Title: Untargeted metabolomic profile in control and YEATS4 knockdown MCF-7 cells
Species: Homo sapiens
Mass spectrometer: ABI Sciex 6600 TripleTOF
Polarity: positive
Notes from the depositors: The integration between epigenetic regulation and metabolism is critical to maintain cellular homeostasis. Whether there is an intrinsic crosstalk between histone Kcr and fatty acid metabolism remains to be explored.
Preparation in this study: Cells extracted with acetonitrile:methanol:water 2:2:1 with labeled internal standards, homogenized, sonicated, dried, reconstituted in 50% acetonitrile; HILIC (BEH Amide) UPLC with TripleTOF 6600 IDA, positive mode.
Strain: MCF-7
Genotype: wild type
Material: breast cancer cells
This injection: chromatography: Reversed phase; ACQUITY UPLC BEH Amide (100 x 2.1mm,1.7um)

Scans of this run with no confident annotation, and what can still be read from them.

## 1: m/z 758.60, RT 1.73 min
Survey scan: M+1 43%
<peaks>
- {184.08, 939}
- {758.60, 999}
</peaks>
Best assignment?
Ion formula probably C43H85NO7P+. This ion alone may not settle the call.

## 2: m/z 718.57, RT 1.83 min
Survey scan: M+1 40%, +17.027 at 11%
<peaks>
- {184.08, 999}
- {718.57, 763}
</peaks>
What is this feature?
Ion formula probably C40H81NO7P+. This scan alone may not settle the call.

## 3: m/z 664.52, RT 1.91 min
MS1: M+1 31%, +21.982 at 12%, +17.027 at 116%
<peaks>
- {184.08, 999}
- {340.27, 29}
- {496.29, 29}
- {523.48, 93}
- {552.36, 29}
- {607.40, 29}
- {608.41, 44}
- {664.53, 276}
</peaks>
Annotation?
Likely the lipid PC O-28:0 (C36H74NO7P, [M+H]+). This scan alone may not settle the call. Confidence 0.89.

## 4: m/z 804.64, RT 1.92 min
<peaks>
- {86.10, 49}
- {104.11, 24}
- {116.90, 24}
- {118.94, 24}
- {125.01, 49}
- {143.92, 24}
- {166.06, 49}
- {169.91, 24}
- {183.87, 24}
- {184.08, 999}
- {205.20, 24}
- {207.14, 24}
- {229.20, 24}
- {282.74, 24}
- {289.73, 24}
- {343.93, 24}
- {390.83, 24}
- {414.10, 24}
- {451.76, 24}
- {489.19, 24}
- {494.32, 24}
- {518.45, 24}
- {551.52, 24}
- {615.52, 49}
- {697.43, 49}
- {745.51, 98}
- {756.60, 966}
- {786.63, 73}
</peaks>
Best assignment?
Ion formula probably C45H91NO8P+. This scan alone may not settle the call.

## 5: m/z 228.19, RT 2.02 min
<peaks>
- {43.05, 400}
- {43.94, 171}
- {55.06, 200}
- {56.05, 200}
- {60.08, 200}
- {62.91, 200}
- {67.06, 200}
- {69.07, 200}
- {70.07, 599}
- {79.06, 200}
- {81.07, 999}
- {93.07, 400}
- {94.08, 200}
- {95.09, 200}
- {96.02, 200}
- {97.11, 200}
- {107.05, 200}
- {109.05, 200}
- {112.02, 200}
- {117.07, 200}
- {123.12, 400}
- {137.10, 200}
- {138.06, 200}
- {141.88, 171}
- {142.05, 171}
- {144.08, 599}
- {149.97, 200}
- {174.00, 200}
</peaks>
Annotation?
Ion formula probably C13H26NO2+. This scan alone may not settle the call.

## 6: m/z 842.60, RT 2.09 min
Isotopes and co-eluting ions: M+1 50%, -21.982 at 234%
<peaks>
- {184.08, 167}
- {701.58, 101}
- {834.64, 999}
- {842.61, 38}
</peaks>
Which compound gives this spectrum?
Ion formula probably C48H86NNaO7P+. This ion alone may not settle the call.

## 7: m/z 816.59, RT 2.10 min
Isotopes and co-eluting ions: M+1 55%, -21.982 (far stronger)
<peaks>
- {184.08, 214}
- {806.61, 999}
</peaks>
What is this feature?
Ion formula probably C46H84NNaO7P+. This ion alone may not settle the call.

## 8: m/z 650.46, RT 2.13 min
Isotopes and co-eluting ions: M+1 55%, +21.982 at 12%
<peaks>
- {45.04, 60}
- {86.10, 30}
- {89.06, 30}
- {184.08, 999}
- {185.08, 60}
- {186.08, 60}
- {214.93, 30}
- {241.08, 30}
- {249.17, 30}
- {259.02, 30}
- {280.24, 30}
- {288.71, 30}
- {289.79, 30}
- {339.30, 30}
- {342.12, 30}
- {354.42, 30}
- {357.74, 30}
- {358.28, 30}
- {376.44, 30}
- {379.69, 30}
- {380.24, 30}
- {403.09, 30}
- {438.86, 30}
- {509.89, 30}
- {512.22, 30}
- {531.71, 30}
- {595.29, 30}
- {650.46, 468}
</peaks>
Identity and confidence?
Likely the lipid PC 26:0 (C34H68NO8P, [M+H]+). This scan alone may not settle the call. Confidence 0.70.

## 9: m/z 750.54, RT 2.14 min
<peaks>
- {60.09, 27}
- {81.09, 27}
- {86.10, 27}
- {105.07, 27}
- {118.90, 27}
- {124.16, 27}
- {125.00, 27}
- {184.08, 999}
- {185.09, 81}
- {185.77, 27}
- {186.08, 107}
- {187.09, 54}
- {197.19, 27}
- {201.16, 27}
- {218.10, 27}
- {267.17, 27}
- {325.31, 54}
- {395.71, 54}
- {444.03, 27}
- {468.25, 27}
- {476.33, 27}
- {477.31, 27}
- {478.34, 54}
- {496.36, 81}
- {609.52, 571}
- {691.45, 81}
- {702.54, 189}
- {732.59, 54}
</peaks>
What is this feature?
Ion formula probably C43H77NO7P+. Confidence 0.57.

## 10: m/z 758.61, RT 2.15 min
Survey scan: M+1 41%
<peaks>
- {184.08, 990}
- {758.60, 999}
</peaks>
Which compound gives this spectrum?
Ion formula probably C43H85NO7P+. This ion alone may not settle the call.

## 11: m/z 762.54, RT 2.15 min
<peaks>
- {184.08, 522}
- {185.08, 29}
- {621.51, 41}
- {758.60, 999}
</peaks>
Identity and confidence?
Ion formula probably C44H77NO7P+. This scan alone may not settle the call.

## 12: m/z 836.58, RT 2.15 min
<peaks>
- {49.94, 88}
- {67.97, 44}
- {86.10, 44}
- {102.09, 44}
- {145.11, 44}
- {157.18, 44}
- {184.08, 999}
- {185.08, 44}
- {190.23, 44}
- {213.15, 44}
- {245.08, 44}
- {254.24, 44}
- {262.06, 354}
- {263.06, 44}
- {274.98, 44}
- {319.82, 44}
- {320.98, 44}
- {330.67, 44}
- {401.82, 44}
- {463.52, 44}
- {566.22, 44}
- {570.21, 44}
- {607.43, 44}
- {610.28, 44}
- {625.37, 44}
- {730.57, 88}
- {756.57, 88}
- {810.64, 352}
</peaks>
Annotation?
Ion formula probably C47H83NO9P+.

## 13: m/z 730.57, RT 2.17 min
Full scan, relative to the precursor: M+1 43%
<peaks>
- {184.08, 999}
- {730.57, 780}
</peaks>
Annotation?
Ion formula probably C41H81NO7P+. This ion alone may not settle the call.

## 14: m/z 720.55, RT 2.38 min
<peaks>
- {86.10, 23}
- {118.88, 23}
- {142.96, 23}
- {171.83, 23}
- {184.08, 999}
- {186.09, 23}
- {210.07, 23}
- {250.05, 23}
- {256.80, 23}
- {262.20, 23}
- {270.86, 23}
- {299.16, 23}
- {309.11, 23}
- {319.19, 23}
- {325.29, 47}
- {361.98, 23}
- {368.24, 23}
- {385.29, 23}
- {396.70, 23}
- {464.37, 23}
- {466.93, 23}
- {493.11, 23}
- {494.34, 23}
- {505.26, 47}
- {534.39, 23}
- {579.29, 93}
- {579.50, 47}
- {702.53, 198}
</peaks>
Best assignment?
Composition C39H79NO8P+; not identified further. This scan alone may not settle the call.

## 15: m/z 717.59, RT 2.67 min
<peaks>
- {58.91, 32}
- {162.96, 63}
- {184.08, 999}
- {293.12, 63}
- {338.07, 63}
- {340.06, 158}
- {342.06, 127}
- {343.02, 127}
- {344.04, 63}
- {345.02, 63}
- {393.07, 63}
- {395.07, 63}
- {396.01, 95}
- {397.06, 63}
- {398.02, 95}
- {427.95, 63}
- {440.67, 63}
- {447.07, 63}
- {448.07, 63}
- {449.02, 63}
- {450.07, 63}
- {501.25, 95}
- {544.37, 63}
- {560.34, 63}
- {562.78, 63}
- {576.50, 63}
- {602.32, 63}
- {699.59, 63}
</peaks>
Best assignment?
Likely the lipid SM 35:1;O2 (C40H81N2O6P, [M+H]+). Confidence 0.74.
